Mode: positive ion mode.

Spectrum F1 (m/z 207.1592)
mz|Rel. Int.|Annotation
83.0857|6|C6H11+ (loss of C4H12O4)
89.0598|100|C4H9O2+ (loss of C6H14O2)
101.0962|9|C6H13O+ (loss of C4H10O3)
107.0856|7|C8H11+ (loss of C2H12O4)
119.0857|7|C9H11+ (loss of CH12O4)
123.0805|5|
133.0859|14|C6H13O3+ (loss of C4H10O)
133.1012|8|
147.0805|5|
147.1170|6|
149.0963|13|
151.0965|9|C6H15O4+ (loss of C4H8)
151.1116|5|
161.0963|19|
161.1327|4|
165.0911|4|
189.0910|5|
189.1275|14|
-> Tentatively Triethylene glycol monobutyl ether, CCCCOCCOCCOCCO or a related isomer (C10H22O4, [M+H]+). Class: Organooxygen compounds. Observed at 5.4 min.

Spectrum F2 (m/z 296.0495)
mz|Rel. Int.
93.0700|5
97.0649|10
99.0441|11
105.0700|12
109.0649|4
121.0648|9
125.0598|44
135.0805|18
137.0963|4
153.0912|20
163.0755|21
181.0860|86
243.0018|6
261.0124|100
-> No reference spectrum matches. Formula: undetermined. Neutral losses: H2O + NH3 to 261.0124. Fragments with one fitting formula: 99.0441 C5H7O2+. Observed at 5.1 min.

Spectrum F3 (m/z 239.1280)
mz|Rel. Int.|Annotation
93.0700|16|C7H9+ (loss of C6H10O4)
95.0492|29|C6H7O+ (loss of C7H12O3)
95.0856|13|C7H11+ (loss of C6H8O4)
97.0649|24|C6H9O+ (loss of C7H10O3)
99.0441|30|C5H7O2+ (loss of C8H12O2)
105.0700|12|C8H9+ (loss of C5H10O4)
107.0856|17|C8H11+ (loss of C5H8O4)
109.0286|11|C6H5O2+ (loss of C7H14O2)
109.0649|43|C7H9O+ (loss of C6H10O3)
109.1013|12|C8H13+ (loss of C5H6O4)
111.0805|45|C7H11O+ (loss of C6H8O3)
119.0857|17|C9H11+ (loss of C4H8O4)
121.0649|14|C8H9O+ (loss of C5H10O3)
121.1013|10|
123.0806|19|
125.0599|29|C7H9O2+ (loss of C6H10O2)
133.1013|22|C10H13+ (loss of C3H6O4)
135.0806|14|C9H11O+ (loss of C4H8O3)
137.0599|19|C8H9O2+ (loss of C5H10O2)
137.0962|18|C9H13O+ (loss of C4H6O3)
139.0755|46|C8H11O2+ (loss of C5H8O2)
145.1015|11|C11H13+ (loss of C2H6O4)
151.0755|22|C9H11O2+ (loss of C4H8O2)
151.1120|14|C10H15O+ (loss of C3H4O3)
157.1013|12|C12H13+ (loss of CH6O4)
161.0963|33|C11H13O+ (loss of C2H6O3)
163.0755|25|C10H11O2+ (loss of C3H8O2)
163.1119|14|C11H15O+ (loss of C2H4O3)
175.1119|25|C12H15O+ (loss of CH2O2 + H2O)
179.1068|39|C11H15O2+ (loss of C2H4O2)
181.0861|12|C10H13O3+ (loss of C3H6O)
193.1226|20|C12H17O2+ (loss of CH2O2)
203.1067|27|C13H15O2+ (loss of 2 H2O)
221.1175|100|C13H17O3+ (loss of H2O)
221.1504|15|
239.1287|30|precursor
-> The ion is C13H19O4+. A better scan would help confirm this. Observed at 5.3 min.

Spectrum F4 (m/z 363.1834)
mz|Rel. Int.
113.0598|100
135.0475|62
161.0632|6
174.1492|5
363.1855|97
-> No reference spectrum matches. Formula candidates: C17H31O6S+, score 0.21. Fragments with one fitting formula: 113.0598 C6H9O2+. Observed at 5.2 min.

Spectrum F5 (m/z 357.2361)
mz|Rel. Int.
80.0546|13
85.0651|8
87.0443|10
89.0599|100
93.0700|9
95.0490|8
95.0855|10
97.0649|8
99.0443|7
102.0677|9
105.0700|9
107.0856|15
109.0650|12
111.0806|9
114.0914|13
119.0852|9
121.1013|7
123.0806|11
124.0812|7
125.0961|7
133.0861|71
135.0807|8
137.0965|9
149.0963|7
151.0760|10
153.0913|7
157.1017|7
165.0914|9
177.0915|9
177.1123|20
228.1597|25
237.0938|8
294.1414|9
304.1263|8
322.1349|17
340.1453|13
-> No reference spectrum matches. Formula: undetermined. Fragments with one fitting formula: 157.1017 C12H13+, 153.0913 C9H13O2+, 151.0760 C9H11O2+, 149.0963 C10H13O+, 137.0965 C9H13O+, 135.0807 C9H11O+, 133.0861 C6H13O3+, 125.0961 C8H13O+, 119.0852 C9H11+, 114.0914 C6H12NO+, 111.0806 C7H11O+, 109.0650 C7H9O+, 107.0856 C8H11+, 105.0700 C8H9+, 99.0443 C5H7O2+, 97.0649 C6H9O+, 95.0855 C7H11+, 95.0490 C6H7O+, 93.0700 C7H9+, 89.0599 C4H9O2+, 87.0443 C4H7O2+, 85.0651 C5H9O+. Observed at 5.0 min.

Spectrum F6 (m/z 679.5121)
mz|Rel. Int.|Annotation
96.0808|17|C6H10N+
113.1074|8|C6H13N2+
114.0914|65|C6H12NO+
208.1811|3|C12H22N3+
209.1650|46|C12H21N2O+
226.1916|14|C12H24N3O+
227.1756|7|C12H23N2O2+
228.1596|23|C12H22NO3+
321.2651|4|C18H33N4O+
322.2492|30|C18H32N3O2+
339.2758|9|C18H35N4O2+
340.2596|3|C18H34N3O3+
341.2437|10|C18H33N2O4+
434.3492|3|
435.3332|13|C24H43N4O3+
452.3599|5|C24H46N5O3+
548.4173|12|C30H54N5O4+ (loss of C6H13NO2)
566.4277|5|C30H56N5O5+ (loss of C6H11NO)
661.5016|30|C36H65N6O5+ (loss of H2O)
679.5120|100|precursor
-> Tentative composition C36H67N6O6+. A better scan would help confirm this. Observed at 5.2 min.

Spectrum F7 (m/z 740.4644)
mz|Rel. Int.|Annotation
87.0443|21|C4H7O2+
89.0598|100|C4H9O2+ from *CCOCCO
131.0702|5|C6H11O3+
133.0861|66|C6H13O3+ from *CCOCCOCCO
177.1123|14|C8H17O4+ from *CCOCCOCCOCCO
-> Likely HO-PEG16-OH, OCCOCCOCCOCCOCCOCCOCCOCCOCCOCCOCCOCCOCCOCCOCCOCCO (C32H66O17, [M+NH4]+). Class: Organooxygen compounds. Observed at 5.0 min.
Possible structures for C32H66O17 [M+NH4]+ (probability): HO-PEG16-OH, OCCOCCOCCOCCOCCOCCOCCOCCOCCOCCOCCOCCOCCOCCOCCOCCO, p=0.84; none of these, p=0.16

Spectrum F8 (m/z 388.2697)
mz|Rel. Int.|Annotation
93.0701|31|C7H9+
95.0492|32|C6H7O+
95.0857|34|C7H11+
107.0857|41|C8H11+
109.0648|45|C7H9O+
119.0857|32|C9H11+
121.1012|30|
123.0805|39|
135.0807|35|C9H11O+
137.0959|32|C9H13O+
139.0750|37|C8H11O2+
149.0960|32|C10H13O+
153.0912|38|C9H13O2+
159.1168|31|C12H15+
165.0913|30|C10H13O2+
179.1068|34|C11H15O2+
205.1220|41|C13H17O2+ (loss of C7H21NO4)
209.1172|30|C12H17O3+ (loss of C8H21NO3)
233.1180|43|
245.1542|31|
247.1346|29|
251.1282|35|
263.1647|31|
267.1604|36|
275.1280|33|
289.1435|48|
289.1795|44|C18H25O3+ (loss of C2H13NO3)
307.1182|35|
307.1542|72|
307.1910|88|C18H27O4+ (loss of C2H11NO2)
317.1377|36|
325.1293|41|
325.2002|88|C18H29O5+ (loss of C2H9NO)
335.1490|100|
353.1227|40|
353.1595|96|
-> Likely formula C20H34O6 ([M+NH4]+, ion C20H38NO6+). A better scan would help confirm this. Observed at 5.5 min.

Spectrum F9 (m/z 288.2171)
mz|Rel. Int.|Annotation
93.0699|19|C7H9+ (loss of C8H21NO4)
95.0492|17|C6H7O+ (loss of C9H23NO3)
95.0856|19|C7H11+ (loss of C8H19NO4)
97.0650|17|C6H9O+ (loss of C9H21NO3)
99.0441|29|C5H7O2+ (loss of C10H23NO2)
99.0806|22|C6H11O+ (loss of C9H19NO3)
105.0700|15|C8H9+ (loss of C7H21NO4)
107.0856|27|C8H11+ (loss of C7H19NO4)
109.0650|17|C7H9O+ (loss of C8H21NO3)
109.1013|19|C8H13+ (loss of C7H17NO4)
111.0806|13|C7H11O+ (loss of C8H19NO3)
119.0856|17|C9H11+ (loss of C6H19NO4)
121.1013|29|
123.0806|16|
125.0962|32|C8H13O+ (loss of C7H17NO3)
127.0755|23|C7H11O2+ (loss of C8H19NO2)
133.1012|17|C10H13+ (loss of C5H17NO4)
135.1170|15|C10H15+ (loss of C5H15NO4)
137.0961|24|C9H13O+ (loss of C6H17NO3)
139.1119|21|C9H15O+ (loss of C6H15NO3)
143.1068|25|C8H15O2+ (loss of C7H15NO2)
147.1170|18|C11H15+ (loss of C4H15NO4)
149.0963|23|C10H13O+ (loss of C5H17NO3)
153.0912|13|C9H13O2+ (loss of C6H17NO2)
155.1069|14|C9H15O2+ (loss of C6H15NO2)
163.1120|23|
175.1483|15|C13H19+ (loss of C2H11NO4)
189.1277|19|C13H17O+ (loss of C2H13NO3)
207.1382|87|C13H19O2+ (loss of C2H11NO2)
217.1586|18|C15H21O+ (loss of H9NO3)
225.1487|100|C13H21O3+ (loss of C2H9NO)
235.1331|23|
235.1696|52|C15H23O2+ (loss of 2 H2O + NH3)
253.1434|28|
253.1802|26|C15H25O3+ (loss of H2O + NH3)
270.1604|17|
-> Tentative composition C15H30NO4+. Observed at 5.4 min.

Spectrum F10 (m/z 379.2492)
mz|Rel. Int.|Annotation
80.0547|14|
87.0442|10|C4H7O2+
89.0598|100|
102.0677|15|
124.0809|7|
133.0861|63|
155.0990|7|
177.1124|23|
199.1255|6|
221.1390|8|
-> Tentative composition C22H35O5+. Observed at 5.0 min.

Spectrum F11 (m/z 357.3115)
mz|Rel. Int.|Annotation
114.0915|7|C6H12NO+
116.1071|5|C6H14NO+
158.1178|18|C8H16NO2+ (loss of C12H25NO)
228.1598|100|C12H22NO3+ (loss of C8H19N)
357.3118|79|precursor
-> Tentative composition C20H41N2O3+. Observed at 5.2 min.

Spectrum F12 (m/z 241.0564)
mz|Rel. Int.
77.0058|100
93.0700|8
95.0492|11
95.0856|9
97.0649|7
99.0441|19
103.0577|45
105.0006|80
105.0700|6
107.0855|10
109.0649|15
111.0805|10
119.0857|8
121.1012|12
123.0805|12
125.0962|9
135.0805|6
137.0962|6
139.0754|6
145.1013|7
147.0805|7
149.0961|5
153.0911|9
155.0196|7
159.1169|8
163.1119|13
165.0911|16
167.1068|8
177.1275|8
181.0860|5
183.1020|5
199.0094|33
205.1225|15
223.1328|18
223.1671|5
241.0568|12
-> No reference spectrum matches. Formula candidates: C8H17O4S2+, score 0.50. Neutral losses: C3H6 to 199.0094. Observed at 4.9 min.

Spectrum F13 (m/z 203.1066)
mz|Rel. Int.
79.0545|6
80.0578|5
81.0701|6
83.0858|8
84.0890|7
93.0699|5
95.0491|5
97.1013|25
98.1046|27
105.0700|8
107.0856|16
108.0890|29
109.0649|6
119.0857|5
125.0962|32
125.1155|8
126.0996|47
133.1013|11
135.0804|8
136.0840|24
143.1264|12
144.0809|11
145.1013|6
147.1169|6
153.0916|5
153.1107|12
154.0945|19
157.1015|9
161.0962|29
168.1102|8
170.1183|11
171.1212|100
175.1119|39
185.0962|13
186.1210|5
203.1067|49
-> The ion is C13H15O2+. Some main peaks are unassigned, so the spectrum may be mixed. Observed at 5.6 min.

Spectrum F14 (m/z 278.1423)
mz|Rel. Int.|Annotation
81.0700|7|C6H9+ (loss of C6H15NO4S)
93.0699|7|C7H9+ (loss of C5H15NO4S)
105.0699|24|C8H9+ (loss of C4H15NO4S)
107.0855|4|C8H11+ (loss of C4H13NO4S)
109.1012|33|C8H13+ (loss of C4H11NO4S)
119.0856|23|C9H11+ (loss of C3H13NO4S)
121.1012|56|
135.1168|8|C10H15+ (loss of C2H9NO4S)
161.1326|83|
179.1431|14|C12H19O+ (loss of H5NO3S)
201.0943|16|C10H17O2S+ (loss of C2H7NO2)
243.1050|16|C12H19O3S+ (loss of H2O + NH3)
261.1155|100|C12H21O4S+ (loss of NH3)
-> Likely formula C12H20O4S ([M+NH4]+, ion C12H24NO4S+). Observed at 5.5 min.

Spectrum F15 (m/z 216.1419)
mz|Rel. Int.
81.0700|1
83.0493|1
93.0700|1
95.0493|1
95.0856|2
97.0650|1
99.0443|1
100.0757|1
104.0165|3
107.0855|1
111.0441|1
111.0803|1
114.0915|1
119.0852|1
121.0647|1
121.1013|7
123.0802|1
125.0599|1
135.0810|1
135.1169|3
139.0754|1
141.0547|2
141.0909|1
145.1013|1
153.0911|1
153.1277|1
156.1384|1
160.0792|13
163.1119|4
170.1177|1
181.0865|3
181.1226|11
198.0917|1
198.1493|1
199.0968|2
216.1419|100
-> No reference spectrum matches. Formula: undetermined. Neutral losses: C4H8 to 160.0792. Fragments with one fitting formula: 156.1384 C9H18NO+, 114.0915 C6H12NO+, 95.0856 C7H11+, 81.0700 C6H9+. Observed at 5.1 min.

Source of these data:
Source given for the study: environmental samples
Mass spectrometer: Q Exactive
Study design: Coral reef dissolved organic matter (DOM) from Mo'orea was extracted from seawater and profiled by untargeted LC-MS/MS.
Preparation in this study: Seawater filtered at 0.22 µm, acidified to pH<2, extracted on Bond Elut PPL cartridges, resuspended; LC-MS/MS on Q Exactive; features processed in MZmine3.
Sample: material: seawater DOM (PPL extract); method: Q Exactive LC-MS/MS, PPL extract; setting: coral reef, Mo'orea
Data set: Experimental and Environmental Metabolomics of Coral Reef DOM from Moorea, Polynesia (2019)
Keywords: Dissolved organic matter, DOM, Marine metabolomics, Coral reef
